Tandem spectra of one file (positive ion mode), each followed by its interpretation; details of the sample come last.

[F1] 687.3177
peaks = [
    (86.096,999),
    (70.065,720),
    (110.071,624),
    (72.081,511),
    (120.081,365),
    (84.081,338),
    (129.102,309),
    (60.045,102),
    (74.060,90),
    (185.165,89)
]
By mass alone: 129.102 C6H13N2O+, 120.081 C8H10N+, 110.071 C5H8N3+, 86.096 C5H12N+, 84.081 C5H10N+, 74.060 C3H8NO+, 72.081 C4H10N+, 70.065 C4H8N+, 60.045 C2H6NO+. Possible markers: 120.081 (phenylalanine immonium), 110.071 (histidine immonium), 86.096 (leucine or isoleucine immonium). Tentative formulas, best first: C41H43N4O6+ 0.12. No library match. RT 261 s.

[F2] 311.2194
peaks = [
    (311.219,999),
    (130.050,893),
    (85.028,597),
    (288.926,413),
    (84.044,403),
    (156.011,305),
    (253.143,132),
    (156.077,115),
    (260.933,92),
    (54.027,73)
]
Tentative composition C16H32NaO4+. Another ion of the same compound would help confirm this. RT 263 s.

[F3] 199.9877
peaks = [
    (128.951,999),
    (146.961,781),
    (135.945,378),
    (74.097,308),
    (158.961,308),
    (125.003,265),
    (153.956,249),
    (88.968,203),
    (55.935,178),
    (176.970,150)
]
Likely inorganic or metal-containing ion. (p = 0.80). RT 264 s.

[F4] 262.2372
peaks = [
    (262.237,999,"precursor"),
    (90.977,404),
    (214.217,386,"C13H28NO+ loss of CH4O2"),
    (122.081,79,"C4H12NO3+ loss of C10H20"),
    (74.060,66,"C3H8NO+ loss of C11H24O2"),
    (88.076,53,"C4H10NO+ loss of C10H22O2"),
    (58.066,46,"C3H8N+"),
    (56.050,39,"C3H6N+"),
    (220.935,37),
    (84.960,20)
]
Composition C14H32NO3+; not identified further. Likely class: Organonitrogen compounds. (p = 0.94). RT 264 s.
Chance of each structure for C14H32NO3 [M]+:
- CCCCCCCCCC[N+](O)(CCO)CCO (in silico) (0.15)
- none of these (0.85)

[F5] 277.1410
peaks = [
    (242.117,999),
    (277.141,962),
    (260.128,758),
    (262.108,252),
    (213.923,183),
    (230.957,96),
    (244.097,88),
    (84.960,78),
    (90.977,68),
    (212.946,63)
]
Composition C14H22NaO4+; not identified further. Another ion of the same compound would help confirm this. Much of the strong signal is not assigned to this ion. RT 264 s.

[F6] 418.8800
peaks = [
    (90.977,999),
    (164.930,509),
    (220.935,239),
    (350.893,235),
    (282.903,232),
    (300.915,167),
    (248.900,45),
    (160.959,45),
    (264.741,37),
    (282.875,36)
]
Likely inorganic or metal-containing ion. (p = 0.80). RT 265 s.

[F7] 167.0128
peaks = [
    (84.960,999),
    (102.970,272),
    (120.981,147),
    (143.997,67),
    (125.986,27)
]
Likely inorganic or metal-containing ion. (p = 0.80). RT 266 s.

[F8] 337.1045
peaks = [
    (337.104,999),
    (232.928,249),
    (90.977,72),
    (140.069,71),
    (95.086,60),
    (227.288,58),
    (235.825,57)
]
Tentative composition C18H18NaO5+. A better scan would help confirm this. RT 267 s.

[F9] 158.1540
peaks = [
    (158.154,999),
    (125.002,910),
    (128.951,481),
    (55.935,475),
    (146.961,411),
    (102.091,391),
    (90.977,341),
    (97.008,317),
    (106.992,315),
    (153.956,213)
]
C9H20NO+; most likely C9H19NO as [M+H]+. No structure assigned. Much of the strong signal is not assigned to this ion. RT 267 s.

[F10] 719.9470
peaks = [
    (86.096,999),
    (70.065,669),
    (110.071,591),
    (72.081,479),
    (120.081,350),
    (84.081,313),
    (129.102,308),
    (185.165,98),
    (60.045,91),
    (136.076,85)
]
By mass alone: 136.076 C8H10NO+, 129.102 C6H13N2O+, 120.081 C8H10N+, 110.071 C5H8N3+, 86.096 C5H12N+, 84.081 C5H10N+, 72.081 C4H10N+, 70.065 C4H8N+, 60.045 C2H6NO+. Possible markers: 120.081 (phenylalanine immonium), 110.071 (histidine immonium), 86.096 (leucine or isoleucine immonium). No formula scored well. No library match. RT 268 s.

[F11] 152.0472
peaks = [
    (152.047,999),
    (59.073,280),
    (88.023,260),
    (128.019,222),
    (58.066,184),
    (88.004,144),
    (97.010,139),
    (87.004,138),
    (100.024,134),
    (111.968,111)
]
Tentative composition C6H11KNO+. Another ion of the same compound would help confirm this. RT 268 s.

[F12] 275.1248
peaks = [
    (275.125,999,"precursor"),
    (137.132,664,"C10H17+ loss of C4H3NaO4"),
    (161.133,436,"C12H17+ loss of C2H3NaO4"),
    (210.950,378),
    (81.070,355,"C6H9+ loss of C8H11NaO4"),
    (95.085,269,"C7H11+ loss of C7H9NaO4"),
    (179.143,240,"C12H19O+ loss of C2HNaO3"),
    (228.961,179),
    (138.136,161),
    (67.055,123,"C5H7+")
]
Tentative composition C14H20NaO4+. Another ion of the same compound would help confirm this. (p = 0.68). RT 271 s.

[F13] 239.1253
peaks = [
    (179.107,999,"C11H15O2+ loss of H5NaO2"),
    (239.126,944,"precursor"),
    (89.060,814,"C4H9O2+ loss of C7H11NaO2"),
    (133.086,354,"C6H13O3+ loss of C5H7NaO"),
    (109.101,224,"C8H13+ loss of C3H7NaO4"),
    (90.977,197),
    (67.055,129,"C5H7+ loss of C6H13NaO4"),
    (84.960,96),
    (137.060,96,"C8H9O2+ loss of C3H11NaO2"),
    (76.039,93)
]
[M+Na]+ of C11H20O4; best candidate, uncertain: Dimethyl azelate, COC(=O)CCCCCCCC(=O)OC. Likely class: Fatty Acyls. Another ion of the same compound would help confirm this. (p = 0.65). RT 274 s.

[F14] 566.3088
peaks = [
    (184.073,999,"C5H15NO4P+"),
    (104.107,923,"C5H14NO+"),
    (86.096,208,"C5H12N+"),
    (566.309,186,"precursor"),
    (60.081,42,"C3H10N+"),
    (125.000,25)
]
Tentative composition C26H49NO10P+. (p = 0.63). RT 275 s.

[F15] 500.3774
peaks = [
    (59.050,999,"C3H7O+"),
    (117.091,401,"C6H13O2+"),
    (175.133,111,"C9H19O3+"),
    (57.034,62,"C3H5O+"),
    (233.175,28),
    (87.044,25),
    (90.977,24)
]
[M+NH4]+ of C24H50O9; best candidate, uncertain: PPG (8), CC(O)COC(C)COC(C)COC(C)COC(C)COC(C)COC(C)COC(C)CO. Likely class: Organooxygen compounds. (p = 0.59). RT 276 s.
Chance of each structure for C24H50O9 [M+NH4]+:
- PPG (8), CC(O)COC(C)COC(C)COC(C)COC(C)COC(C)COC(C)COC(C)CO (0.59)
- CC(O)COC(C)COC(C)COC(C)COCC(C)OCC(C)OCC(C)OCC(C)O (0.06)
- none of these (0.35)

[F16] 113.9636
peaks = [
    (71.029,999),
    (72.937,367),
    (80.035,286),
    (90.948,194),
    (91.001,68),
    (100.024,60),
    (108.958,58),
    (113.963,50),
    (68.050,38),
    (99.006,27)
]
Likely iron adduct ion: FeC2H4NO+. A better scan would help confirm this. (p = 0.95). RT 277 s.

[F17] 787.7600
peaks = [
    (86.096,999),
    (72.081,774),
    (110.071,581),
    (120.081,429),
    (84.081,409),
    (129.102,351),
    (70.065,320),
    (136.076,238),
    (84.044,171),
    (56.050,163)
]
By mass alone: 136.076 C8H10NO+, 129.102 C6H13N2O+, 120.081 C8H10N+, 110.071 C5H8N3+, 86.096 C5H12N+, 84.081 C5H10N+, 84.044 C4H6NO+, 72.081 C4H10N+, 70.065 C4H8N+, 56.050 C3H6N+. Possible markers: 136.076 (tyrosine immonium), 120.081 (phenylalanine immonium), 110.071 (histidine immonium). No formula scored well. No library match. RT 278 s.

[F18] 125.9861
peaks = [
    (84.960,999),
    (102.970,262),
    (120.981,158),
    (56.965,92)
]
Likely calcium adduct ion: CaC3H4NO2+. (p = 0.65). RT 278 s.

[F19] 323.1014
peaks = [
    (263.081,999,"C16H11N2O2+ loss of C2H4O2"),
    (309.086,720,"C17H13N2O4+ loss of CH2"),
    (281.092,473,"C16H13N2O3+ loss of C2H2O"),
    (323.102,392,"precursor"),
    (232.928,137),
    (250.938,88),
    (206.083,41),
    (264.084,40),
    (310.091,36),
    (278.186,34)
]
[M+H]+ of C18H14N2O4; best candidate, uncertain: COC(=O)c1cc2c([nH]c3ccccc32)c(-c2ccc(CO)o2)n1. (p = 0.62). RT 279 s.
Chance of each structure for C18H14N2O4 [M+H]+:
- COC(=O)c1cc2c([nH]c3ccccc32)c(-c2ccc(CO)o2)n1 (0.62)
- none of these (0.38)

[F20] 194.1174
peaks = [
    (194.117,999,"precursor"),
    (135.044,546,"C8H7O2+ loss of C3H9N"),
    (58.066,158,"C3H8N+ loss of C8H8O2"),
    (89.060,25),
    (107.049,24,"C7H7O+ loss of C4H9NO"),
    (136.048,17)
]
[M]+ of C11H16NO2; best candidate, uncertain: (4-carboxyphenyl)methyl-trimethylazanium, C[N+](C)(C)Cc1ccc(C(=O)O)cc1. (p = 0.58). RT 281 s.
Chance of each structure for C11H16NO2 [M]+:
- (4-carboxyphenyl)methyl-trimethylazanium, C[N+](C)(C)Cc1ccc(C(=O)O)cc1 (0.58)
- (3-carboxyphenyl)methyl-trimethylazanium, C[N+](C)(C)Cc1cccc(C(=O)O)c1 (0.06)
- none of these (0.36)

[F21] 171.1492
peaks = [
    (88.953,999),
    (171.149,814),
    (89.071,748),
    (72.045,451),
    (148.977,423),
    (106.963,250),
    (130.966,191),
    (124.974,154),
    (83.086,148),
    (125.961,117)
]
C9H19N2O+; most likely C9H18N2O as [M+H]+. No structure assigned. Much of the strong signal is not assigned to this ion. RT 283 s.

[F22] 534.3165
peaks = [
    (104.107,999,"C5H14NO+"),
    (475.243,377,"C21H41NaO8P+ loss of C3H9N"),
    (146.982,148,"C2H5NaO4P+"),
    (86.097,134,"C5H12N+"),
    (351.250,88,"C19H36NaO4+ loss of C5H14NO4P"),
    (534.317,86,"precursor"),
    (476.245,40)
]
Tentatively the lipid LPC 16:0;O (C24H50NO8P, [M+Na]+). (p = 0.97). RT 289 s.

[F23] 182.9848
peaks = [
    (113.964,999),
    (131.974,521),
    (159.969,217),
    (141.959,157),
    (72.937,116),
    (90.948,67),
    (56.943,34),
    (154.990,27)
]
Likely inorganic or metal-containing ion. (p = 0.80). RT 289 s.

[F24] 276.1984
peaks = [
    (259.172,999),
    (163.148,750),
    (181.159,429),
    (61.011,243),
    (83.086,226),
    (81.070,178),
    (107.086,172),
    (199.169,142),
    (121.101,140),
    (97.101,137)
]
Losses from the precursor: NH3 to 259.172. By mass alone: 97.101 C7H13+, 83.086 C6H11+. Tentative formulas, best first: C14H30NO2S+ 0.48. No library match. RT 290 s.

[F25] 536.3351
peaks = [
    (184.073,999,"C5H15NO4P+"),
    (104.107,845,"C5H14NO+"),
    (86.096,162,"C5H12N+"),
    (518.324,115,"C26H49NO7P+ loss of H2O"),
    (125.000,96,"C2H6O4P+"),
    (536.335,70,"precursor"),
    (60.081,32)
]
Tentatively the lipid LPC 18:2;O (C26H50NO8P, [M+H]+). (p = 0.95). RT 291 s.

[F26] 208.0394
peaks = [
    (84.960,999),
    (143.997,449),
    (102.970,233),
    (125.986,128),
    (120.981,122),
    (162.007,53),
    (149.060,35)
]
Likely calcium adduct ion: CaC7H10N3O2+. (p = 0.80). RT 292 s.

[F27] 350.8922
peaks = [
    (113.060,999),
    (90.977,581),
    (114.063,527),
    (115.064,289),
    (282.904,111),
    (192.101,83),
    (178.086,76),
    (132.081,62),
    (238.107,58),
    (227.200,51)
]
Likely inorganic or metal-containing ion. A better scan would help confirm this. (p = 0.78). RT 292 s.

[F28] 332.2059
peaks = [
    (113.060,999,"C6H9O2+"),
    (149.060,329,"C9H9O2+ loss of C7H21NO4"),
    (135.003,200),
    (114.063,160),
    (69.034,66,"C4H5O+"),
    (105.034,51,"C7H5O+"),
    (236.966,35),
    (234.149,20)
]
Tentative composition C16H30NO6+. (p = 0.70). RT 293 s.
Chance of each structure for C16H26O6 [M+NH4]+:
- C=C(C)C(=O)OCCOCCCCOCCOC(=O)C(=C)C (0.38)
- none of these (0.62)

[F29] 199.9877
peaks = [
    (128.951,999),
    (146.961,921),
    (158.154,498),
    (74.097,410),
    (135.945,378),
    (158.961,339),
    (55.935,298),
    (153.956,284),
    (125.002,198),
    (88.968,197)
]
Likely inorganic or metal-containing ion. (p = 0.80). RT 296 s.

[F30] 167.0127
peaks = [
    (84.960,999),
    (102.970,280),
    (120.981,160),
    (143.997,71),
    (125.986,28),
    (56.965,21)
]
Likely inorganic or metal-containing ion. (p = 0.80). RT 297 s.

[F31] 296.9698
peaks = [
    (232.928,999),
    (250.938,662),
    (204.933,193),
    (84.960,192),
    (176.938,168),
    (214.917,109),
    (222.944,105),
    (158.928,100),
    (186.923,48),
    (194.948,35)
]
Likely inorganic or metal-containing ion. (p = 0.80). RT 297 s.

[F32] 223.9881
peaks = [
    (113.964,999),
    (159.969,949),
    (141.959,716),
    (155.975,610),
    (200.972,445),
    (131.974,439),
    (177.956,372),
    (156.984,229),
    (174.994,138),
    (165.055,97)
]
Likely inorganic or metal-containing ion. (p = 0.80). RT 297 s.

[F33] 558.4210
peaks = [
    (59.050,999,"C3H7O+"),
    (117.091,439,"C6H13O2+"),
    (175.133,164,"C9H19O3+"),
    (104.107,158),
    (184.073,84),
    (57.034,62,"C3H5O+"),
    (86.097,59),
    (499.242,59),
    (233.175,26)
]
[M+NH4]+ of C27H56O10, probably PPG (9), CC(O)COC(C)COC(C)COC(C)COC(C)COC(C)COC(C)COC(C)COC(C)CO. Likely class: Organooxygen compounds. (p = 0.76). RT 297 s.
Chance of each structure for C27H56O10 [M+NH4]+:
- PPG (9), CC(O)COC(C)COC(C)COC(C)COC(C)COC(C)COC(C)COC(C)COC(C)CO (0.76)
- none of these (0.24)

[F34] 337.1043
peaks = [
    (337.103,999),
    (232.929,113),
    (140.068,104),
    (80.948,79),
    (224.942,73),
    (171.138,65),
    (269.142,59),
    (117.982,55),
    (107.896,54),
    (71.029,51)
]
Composition C18H18NaO5+; not identified further. Another ion of the same compound would help confirm this. RT 298 s.
